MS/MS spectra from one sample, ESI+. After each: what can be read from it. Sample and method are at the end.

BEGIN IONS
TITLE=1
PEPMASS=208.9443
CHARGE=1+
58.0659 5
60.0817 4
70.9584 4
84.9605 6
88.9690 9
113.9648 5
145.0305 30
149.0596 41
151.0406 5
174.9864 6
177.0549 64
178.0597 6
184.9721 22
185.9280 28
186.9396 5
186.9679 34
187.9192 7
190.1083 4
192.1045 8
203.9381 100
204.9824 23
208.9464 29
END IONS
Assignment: Probably not a sample metabolite as such: iron adduct ion, FeC3H7NO4S+. (p = 0.85). Eluted at 8.7 min.

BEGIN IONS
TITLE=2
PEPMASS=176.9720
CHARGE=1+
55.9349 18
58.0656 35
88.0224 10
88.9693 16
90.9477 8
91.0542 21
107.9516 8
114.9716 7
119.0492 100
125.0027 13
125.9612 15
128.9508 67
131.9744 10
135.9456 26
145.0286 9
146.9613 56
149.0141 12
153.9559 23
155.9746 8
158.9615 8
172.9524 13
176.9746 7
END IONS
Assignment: Reads as inorganic or metal-containing ion. (p = 0.80). Eluted at 8.8 min.

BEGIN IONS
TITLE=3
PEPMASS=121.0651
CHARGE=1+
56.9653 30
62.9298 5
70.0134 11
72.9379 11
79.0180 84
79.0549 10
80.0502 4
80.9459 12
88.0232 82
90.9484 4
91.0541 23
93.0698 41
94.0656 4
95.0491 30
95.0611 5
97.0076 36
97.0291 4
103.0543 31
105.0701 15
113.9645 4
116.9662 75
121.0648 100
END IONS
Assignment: The ion is C8H9O+. Eluted at 8.7 min.

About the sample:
Sample origin: Mus musculus
Acquired on: Q-Exactive
Preparation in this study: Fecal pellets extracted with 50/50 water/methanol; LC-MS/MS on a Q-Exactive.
Cage: 10
Material: feces
Medium: high-fat diet
Extract: 50/50 water/methanol
Dose: 4 weeks
Time: collection 1
Treatment: intermittent hypoxia (IHH)
Latitude and longitude as deposited: 32.84 N, 117.26 W
Genotype: LDLR knockout
Setting: In chamber
Data set: Mouse Fecal Metabolites
